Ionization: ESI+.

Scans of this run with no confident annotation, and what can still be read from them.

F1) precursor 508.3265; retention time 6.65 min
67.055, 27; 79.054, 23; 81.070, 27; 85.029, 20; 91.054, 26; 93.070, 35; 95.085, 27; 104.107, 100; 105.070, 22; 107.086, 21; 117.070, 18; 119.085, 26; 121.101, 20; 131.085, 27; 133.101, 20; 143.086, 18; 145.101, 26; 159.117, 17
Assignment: Ion formula probably C28H46NO7+.
Peak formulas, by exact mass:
- 159.117 C12H15+
- 145.101 C11H13+
- 143.086 C11H11+
- 133.101 C10H13+
- 131.085 C10H11+
- 121.101 C9H13+
- 119.085 C9H11+
- 117.070 C9H9+
- 107.086 C8H11+
- 105.070 C8H9+
- 104.107 C5H14NO+
- 95.085 C7H11+
- 93.070 C7H9+
- 91.054 C7H7+
- 85.029 C4H5O2+
- 81.070 C6H9+
- 79.054 C6H7+
- 67.055 C5H7+

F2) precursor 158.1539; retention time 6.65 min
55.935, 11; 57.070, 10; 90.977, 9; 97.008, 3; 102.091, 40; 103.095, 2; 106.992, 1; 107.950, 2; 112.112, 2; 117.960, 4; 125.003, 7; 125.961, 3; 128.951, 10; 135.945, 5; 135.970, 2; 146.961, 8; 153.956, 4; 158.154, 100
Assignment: Likely formula C9H19NO ([M+H]+, ion C9H20NO+).

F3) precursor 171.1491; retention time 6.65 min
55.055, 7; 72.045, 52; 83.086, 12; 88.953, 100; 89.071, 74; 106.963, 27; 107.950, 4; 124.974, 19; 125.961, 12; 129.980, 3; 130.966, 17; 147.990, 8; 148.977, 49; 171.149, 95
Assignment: Likely formula C9H18N2O ([M+H]+, ion C9H19N2O+).

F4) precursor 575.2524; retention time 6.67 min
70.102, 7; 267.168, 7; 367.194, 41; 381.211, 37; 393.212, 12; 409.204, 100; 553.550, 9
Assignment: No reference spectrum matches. Ranked ion formulas (unconfirmed): C27H43O11S+ (score 0.21, explains 76%).

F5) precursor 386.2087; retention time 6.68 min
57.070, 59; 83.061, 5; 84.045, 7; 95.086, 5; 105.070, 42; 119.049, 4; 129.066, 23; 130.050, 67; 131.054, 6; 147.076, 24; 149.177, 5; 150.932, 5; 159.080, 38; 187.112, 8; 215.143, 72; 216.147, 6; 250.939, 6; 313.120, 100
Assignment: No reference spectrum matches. No formula scored well. By mass alone: 147.076 C5H11N2O3+, 130.050 C5H8NO3+, 129.066 C5H9N2O2+, 105.070 C8H9+, 95.086 C7H11+, 84.045 C4H6NO+, 83.061 C4H7N2+, 57.070 C4H9+.

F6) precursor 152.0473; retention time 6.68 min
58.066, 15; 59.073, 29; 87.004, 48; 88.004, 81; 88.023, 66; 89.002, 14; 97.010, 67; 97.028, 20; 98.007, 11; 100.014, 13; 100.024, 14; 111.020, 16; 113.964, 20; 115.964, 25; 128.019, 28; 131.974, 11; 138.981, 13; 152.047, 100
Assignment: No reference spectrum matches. No formula scored well. By mass alone: 97.028 C5H5O2+, 58.066 C3H8N+.

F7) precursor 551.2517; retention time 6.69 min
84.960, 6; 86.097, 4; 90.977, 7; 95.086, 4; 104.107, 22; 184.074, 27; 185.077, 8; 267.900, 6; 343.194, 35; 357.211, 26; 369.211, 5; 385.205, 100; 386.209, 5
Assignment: A weak lead: SQMG 16:3, C25H42O11S, [M+H]+. The call may need more than this one scan.
Peak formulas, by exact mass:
- 385.205 C20H33O5S+
- 369.211 C20H33O4S+
- 357.211 C19H33O4S+
- 343.194 C18H31O4S+
- 184.074 C9H12O4+•

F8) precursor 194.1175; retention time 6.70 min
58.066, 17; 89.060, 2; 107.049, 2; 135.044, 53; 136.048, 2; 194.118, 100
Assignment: Tentatively (4-carboxyphenyl)methyl-trimethylazanium, C[N+](C)(C)Cc1ccc(C(=O)O)cc1 (C11H16NO2, [M]+).
Peak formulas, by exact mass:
- 194.118 C11H16NO2+ precursor
- 135.044 C8H7O2+
- 107.049 C7H7O+
- 58.066 C3H8N+
Possible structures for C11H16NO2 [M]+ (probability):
- (4-carboxyphenyl)methyl-trimethylazanium, C[N+](C)(C)Cc1ccc(C(=O)O)cc1, p=0.58
- (3-carboxyphenyl)methyl-trimethylazanium, C[N+](C)(C)Cc1cccc(C(=O)O)c1, p=0.06
- something else, p=0.36

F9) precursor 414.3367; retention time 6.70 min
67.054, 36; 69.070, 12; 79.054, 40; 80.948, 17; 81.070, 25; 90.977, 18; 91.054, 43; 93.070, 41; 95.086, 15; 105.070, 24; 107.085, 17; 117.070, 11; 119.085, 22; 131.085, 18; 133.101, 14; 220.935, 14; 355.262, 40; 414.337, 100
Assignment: Likely the lipid FA 22:6 ester of choline (C27H44NO2, [M]+).
Peak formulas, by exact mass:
- 414.337 C27H44NO2+ precursor
- 355.262 C24H35O2+
- 133.101 C10H13+
- 131.085 C10H11+
- 119.085 C9H11+
- 117.070 C9H9+
- 107.085 C8H11+
- 105.070 C8H9+
- 95.086 C7H11+
- 93.070 C7H9+
- 91.054 C7H7+
- 81.070 C6H9+
- 79.054 C6H7+
- 69.070 C5H9+
- 67.054 C5H7+

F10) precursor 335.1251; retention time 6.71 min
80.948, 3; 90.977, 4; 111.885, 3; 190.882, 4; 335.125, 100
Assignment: Ion formula probably C19H20NaO4+. A better scan would help confirm this.

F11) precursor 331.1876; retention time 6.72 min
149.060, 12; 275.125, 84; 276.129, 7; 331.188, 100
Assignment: Ion formula probably C18H28NaO4+. A better scan would help confirm this.
Peak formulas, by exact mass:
- 331.188 C18H28NaO4+ precursor
- 275.125 C14H20NaO4+
- 149.060 C9H9O2+

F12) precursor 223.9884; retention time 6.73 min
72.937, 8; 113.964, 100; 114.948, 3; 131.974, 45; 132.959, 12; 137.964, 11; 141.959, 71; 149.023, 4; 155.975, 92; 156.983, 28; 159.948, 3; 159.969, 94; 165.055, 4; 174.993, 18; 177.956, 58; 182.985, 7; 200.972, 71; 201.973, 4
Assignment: Reads as inorganic or metal-containing ion.

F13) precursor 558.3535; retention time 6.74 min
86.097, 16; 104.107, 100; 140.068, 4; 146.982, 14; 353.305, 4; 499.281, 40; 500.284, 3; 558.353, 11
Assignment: A weak lead: LPC 19:1, C27H54NO7P, [M+Na]+.
Peak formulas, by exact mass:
- 558.353 C27H54NNaO7P+ precursor
- 499.281 C24H45NaO7P+
- 146.982 C2H5NaO4P+
- 140.068 C5H11NNaO2+
- 104.107 C5H14NO+
- 86.097 C5H12N+

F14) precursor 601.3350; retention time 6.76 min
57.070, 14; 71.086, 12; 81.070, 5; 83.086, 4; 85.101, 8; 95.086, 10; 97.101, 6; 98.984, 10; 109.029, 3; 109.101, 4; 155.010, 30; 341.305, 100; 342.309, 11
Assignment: Likely the lipid LPI 18:0 (C27H53O12P, [M+H]+).
Peak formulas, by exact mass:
- 341.305 C21H41O3+
- 155.010 C3H8O5P+
- 109.101 C8H13+
- 98.984 H4O4P+
- 97.101 C7H13+
- 95.086 C7H11+
- 85.101 C6H13+
- 81.070 C6H9+
- 71.086 C5H11+
- 57.070 C4H9+

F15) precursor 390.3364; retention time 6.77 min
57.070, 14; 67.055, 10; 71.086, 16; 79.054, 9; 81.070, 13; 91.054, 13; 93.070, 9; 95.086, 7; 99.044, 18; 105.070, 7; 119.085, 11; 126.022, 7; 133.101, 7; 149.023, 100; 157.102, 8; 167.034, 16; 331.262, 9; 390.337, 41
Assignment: Ion formula probably C25H44NO2+.
